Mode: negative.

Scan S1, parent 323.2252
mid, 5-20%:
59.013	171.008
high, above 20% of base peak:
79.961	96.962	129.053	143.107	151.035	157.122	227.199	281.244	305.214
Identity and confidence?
Best ion formula, uncertain: C19H31O4-. A better scan would help confirm this. Some main peaks are unassigned, so the spectrum may be mixed. Retention time: 0.8 min.

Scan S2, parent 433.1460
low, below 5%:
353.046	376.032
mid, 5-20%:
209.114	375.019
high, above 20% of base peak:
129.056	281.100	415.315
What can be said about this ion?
Tentative formulas, best first: C21H25N2O6S- (score 0.08, explains 53%). Retention time: 0.9 min.

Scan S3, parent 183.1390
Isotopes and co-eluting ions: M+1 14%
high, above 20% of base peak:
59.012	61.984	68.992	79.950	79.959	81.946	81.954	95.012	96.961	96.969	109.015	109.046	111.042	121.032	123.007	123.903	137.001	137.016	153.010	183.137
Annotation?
Best ion formula, uncertain: C11H19O2-. Some main peaks are unassigned, so the spectrum may be mixed. Retention time: 0.7 min.

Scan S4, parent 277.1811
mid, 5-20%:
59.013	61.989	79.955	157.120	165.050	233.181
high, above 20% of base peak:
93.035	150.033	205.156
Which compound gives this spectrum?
Best ion formula, uncertain: C17H25O3-. Retention time: 0.8 min.
Chance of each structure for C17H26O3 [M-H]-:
  11-Phenoxyundecanoic acid, O=C(O)CCCCCCCCCCOc1ccccc1 0.11
  none of these 0.89
Peak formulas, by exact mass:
  93.035 = C6H5O- (C11H20O2 lost)
  59.013 = C2H3O2-

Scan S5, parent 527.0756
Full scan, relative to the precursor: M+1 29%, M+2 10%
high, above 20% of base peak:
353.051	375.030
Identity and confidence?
Tentative formulas, best first: C18H25O14P2- (score 0.26, explains 92%). Retention time: 0.9 min.

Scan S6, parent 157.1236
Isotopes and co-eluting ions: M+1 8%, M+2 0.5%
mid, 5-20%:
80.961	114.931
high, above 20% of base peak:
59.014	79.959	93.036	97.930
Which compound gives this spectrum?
Ion C9H17O2-, likely [M-H]- of C9H18O2; structure open. Some main peaks are unassigned, so the spectrum may be mixed. Retention time: 0.7 min.

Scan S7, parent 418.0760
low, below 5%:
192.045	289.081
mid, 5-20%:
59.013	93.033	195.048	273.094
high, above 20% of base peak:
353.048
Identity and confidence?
By mass alone: 59.013 C2H3O2-. Tentative formulas, best first: C15H20N3O7S2- (score 0.20, explains 87%). Retention time: 0.8 min.

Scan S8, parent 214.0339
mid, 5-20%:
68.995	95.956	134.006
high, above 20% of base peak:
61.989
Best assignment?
Tentative formulas, best first: C6H7F3NO4- (score 0.19, explains 63%). Retention time: 0.7 min.

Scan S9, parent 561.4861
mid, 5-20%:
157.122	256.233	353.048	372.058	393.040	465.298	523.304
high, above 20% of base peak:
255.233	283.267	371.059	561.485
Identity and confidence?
Best ion formula, uncertain: C36H65O4-. A better scan would help confirm this. Retention time: 0.7 min.

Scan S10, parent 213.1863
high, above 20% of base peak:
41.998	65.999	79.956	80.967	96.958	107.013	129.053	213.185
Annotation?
Best ion formula, uncertain: C13H25O2-. Some main peaks are unassigned, so the spectrum may be mixed. Retention time: 0.7 min.

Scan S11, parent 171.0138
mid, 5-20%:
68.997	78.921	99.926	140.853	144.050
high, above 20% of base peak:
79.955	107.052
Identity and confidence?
Likely inorganic or metal-containing ion. The spectrum may be mixed. Retention time: 0.7 min.

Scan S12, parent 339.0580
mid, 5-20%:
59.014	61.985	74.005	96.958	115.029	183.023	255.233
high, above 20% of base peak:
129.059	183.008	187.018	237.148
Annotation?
By mass alone: 59.014 C2H3O2-. Tentative formulas, best first: C14H16N2O4PS- (score 0.53, explains 69%); C15H16ClN2O3S- (score 0.11, explains 69%). The spectrum may be mixed. Retention time: 0.9 min.

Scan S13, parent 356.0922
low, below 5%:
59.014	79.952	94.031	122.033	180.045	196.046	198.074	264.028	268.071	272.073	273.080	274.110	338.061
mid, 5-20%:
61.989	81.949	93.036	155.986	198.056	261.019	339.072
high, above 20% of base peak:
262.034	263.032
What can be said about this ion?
Tentative formulas, best first: C14H18N3O6S- (score 0.55, explains 80%); C15H19NO7P- (score 0.16, explains 80%). If right, neutral C14H19N3O6S, [M-H]-. If C14H18N3O6S-: peaks explained: 273.080 C12H17O5S-, 268.071 C14H10N3O3-, 264.028 C7H10N3O6S-, 263.032 C11H7N2O6-, 262.034 C12H8NO6-, 261.019 C8H9N2O6S-, 198.074 C4H12N3O6-, 155.986 C4H2N3O2S-, 94.031 C5H4NO-, 59.014 C2H3O2-. Retention time: 0.8 min.

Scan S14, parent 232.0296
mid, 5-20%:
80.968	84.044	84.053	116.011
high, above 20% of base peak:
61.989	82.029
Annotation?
Tentative formulas, best first: C8H10NO5S- (score 0.54, explains 77%). If C8H10NO5S-: fragment formulas: 84.044 C4H6NO-, 82.029 C4H4NO-. Retention time: 0.8 min.

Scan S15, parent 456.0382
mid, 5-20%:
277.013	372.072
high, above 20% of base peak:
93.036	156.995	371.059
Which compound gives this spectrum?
No annotation. Retention time: 0.7 min.

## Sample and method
Sample origin: Homo sapiens
Mass spectrometer: ABI Sciex 6600 TripleTOF
Strain: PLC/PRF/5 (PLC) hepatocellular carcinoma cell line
Genotype: circLARP2 knockout
Material: Cultured cells
Sample: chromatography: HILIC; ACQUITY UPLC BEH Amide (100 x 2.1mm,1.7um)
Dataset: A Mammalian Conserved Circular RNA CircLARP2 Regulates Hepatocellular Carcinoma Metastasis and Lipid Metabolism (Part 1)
